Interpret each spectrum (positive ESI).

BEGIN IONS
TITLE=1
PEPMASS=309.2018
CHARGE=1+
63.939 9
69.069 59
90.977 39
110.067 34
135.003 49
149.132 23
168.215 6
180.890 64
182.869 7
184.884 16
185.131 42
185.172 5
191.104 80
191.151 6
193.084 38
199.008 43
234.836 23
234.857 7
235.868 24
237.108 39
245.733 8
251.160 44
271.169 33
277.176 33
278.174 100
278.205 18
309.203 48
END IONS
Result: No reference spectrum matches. No confident formula. Losses from the precursor: CH4O to 277.176. RT 1040 s.

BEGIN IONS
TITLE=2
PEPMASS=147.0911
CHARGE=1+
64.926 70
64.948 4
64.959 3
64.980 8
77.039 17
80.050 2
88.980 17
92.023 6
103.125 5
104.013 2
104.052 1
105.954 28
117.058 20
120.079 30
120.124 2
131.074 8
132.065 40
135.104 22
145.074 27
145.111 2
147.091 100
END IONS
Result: Best ion formula, uncertain: C9H11N2+. Some main peaks are unassigned, so the spectrum may be mixed. RT 1019 s.

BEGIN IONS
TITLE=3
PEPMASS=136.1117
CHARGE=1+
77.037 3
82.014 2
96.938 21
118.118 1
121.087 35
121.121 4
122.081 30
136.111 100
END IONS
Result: Best ion formula, uncertain: C9H14N+. RT 1016 s.

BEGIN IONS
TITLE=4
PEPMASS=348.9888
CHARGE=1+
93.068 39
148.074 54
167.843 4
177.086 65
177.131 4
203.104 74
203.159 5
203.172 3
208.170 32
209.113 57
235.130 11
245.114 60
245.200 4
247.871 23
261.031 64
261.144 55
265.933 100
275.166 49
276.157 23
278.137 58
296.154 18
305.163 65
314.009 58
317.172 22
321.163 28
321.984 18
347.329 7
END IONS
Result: Best ion formula, uncertain: C9H18Cl3NaO4P+. Another ion of the same compound would help confirm this. Some main peaks are unassigned, so the spectrum may be mixed. RT 1030 s.

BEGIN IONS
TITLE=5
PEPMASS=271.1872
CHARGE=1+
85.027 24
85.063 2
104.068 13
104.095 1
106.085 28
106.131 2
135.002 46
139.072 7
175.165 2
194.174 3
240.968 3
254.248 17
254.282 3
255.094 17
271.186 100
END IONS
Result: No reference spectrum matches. No confident formula. RT 1035 s.

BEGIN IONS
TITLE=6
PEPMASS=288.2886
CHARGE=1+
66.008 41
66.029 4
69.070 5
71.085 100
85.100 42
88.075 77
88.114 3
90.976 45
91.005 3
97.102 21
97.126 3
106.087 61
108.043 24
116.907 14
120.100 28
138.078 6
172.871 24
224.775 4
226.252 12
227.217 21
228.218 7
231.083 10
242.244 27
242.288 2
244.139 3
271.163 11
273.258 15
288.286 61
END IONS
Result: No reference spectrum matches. No confident formula. RT 1013 s.

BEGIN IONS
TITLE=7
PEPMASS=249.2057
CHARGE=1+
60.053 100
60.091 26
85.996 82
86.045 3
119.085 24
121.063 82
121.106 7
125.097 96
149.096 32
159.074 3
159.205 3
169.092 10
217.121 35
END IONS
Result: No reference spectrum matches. No confident formula. RT 1017 s.

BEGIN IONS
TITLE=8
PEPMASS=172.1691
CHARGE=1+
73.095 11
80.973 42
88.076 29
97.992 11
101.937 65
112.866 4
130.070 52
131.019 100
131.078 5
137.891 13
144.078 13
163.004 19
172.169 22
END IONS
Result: Best ion formula, uncertain: C10H22NO+. This scan alone may not settle the call. Some main peaks are unassigned, so the spectrum may be mixed. RT 1036 s.

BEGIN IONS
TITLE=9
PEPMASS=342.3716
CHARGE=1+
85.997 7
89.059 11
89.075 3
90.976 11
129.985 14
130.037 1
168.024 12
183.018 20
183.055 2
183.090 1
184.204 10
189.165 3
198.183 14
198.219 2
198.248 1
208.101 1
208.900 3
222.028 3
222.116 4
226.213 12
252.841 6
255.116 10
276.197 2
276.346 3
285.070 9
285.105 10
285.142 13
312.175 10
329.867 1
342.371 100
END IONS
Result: Best ion formula, uncertain: C22H48NO+. This scan alone may not settle the call. Some main peaks are unassigned, so the spectrum may be mixed. RT 1041 s.

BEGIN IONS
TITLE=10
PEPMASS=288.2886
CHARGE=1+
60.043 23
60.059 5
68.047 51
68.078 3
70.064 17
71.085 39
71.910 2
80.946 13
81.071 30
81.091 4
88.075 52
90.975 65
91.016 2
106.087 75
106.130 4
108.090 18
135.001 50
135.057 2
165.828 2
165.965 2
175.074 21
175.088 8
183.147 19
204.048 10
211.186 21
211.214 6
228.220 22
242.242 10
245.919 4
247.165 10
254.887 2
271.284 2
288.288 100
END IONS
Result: Best ion formula, uncertain: C17H38NO2+. RT 1044 s.

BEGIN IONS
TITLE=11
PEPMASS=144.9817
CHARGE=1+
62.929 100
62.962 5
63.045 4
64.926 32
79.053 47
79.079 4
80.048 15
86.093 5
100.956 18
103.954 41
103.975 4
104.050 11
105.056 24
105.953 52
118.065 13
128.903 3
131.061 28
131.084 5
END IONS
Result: Reads as inorganic or metal-containing ion. (p = 0.80). RT 1038 s.

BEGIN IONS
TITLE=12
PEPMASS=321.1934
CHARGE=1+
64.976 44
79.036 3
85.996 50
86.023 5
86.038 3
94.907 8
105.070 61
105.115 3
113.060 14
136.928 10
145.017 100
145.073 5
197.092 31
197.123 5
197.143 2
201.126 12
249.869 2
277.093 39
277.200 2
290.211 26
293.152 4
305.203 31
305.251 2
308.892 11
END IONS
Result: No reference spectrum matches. No confident formula. RT 1030 s.

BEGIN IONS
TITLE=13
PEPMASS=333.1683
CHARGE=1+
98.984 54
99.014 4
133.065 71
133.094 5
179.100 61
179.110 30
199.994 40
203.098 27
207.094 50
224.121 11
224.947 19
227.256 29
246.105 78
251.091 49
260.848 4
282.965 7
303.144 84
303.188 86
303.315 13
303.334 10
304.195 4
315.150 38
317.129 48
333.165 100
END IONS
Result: Best ion formula, uncertain: C17H26NaO5+. This scan alone may not settle the call. Some main peaks are unassigned, so the spectrum may be mixed. RT 1038 s.

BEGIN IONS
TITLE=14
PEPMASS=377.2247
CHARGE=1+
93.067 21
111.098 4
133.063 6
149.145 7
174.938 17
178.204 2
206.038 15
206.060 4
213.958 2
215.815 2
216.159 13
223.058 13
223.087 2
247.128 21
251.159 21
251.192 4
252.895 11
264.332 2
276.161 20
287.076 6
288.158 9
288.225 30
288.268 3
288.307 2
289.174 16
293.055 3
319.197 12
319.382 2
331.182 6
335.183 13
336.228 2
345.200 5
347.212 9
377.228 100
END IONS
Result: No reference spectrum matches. No confident formula. Losses from the precursor: CH4O to 345.200, C2H6O to 331.182. RT 1038 s.

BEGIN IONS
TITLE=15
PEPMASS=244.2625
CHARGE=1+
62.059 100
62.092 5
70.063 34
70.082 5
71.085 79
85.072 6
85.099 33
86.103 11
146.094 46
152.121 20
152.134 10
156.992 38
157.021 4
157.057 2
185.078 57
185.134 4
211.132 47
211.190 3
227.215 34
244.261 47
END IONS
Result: Best ion formula, uncertain: C15H34NO+. This scan alone may not settle the call. Some main peaks are unassigned, so the spectrum may be mixed. RT 1019 s.

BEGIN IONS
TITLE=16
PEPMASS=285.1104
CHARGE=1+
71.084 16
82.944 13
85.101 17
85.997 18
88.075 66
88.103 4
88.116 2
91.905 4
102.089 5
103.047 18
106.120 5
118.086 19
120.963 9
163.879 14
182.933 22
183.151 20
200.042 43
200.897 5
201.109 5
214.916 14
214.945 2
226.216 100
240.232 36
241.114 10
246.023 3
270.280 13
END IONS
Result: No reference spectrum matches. No confident formula. RT 1041 s.

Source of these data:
Source: Homo sapiens
Acquired on: 6540 Q-TOF LC/MS
Time: 16 h
Treatment: IL-12/IL-18 plus anti-CD3/CD28
Material: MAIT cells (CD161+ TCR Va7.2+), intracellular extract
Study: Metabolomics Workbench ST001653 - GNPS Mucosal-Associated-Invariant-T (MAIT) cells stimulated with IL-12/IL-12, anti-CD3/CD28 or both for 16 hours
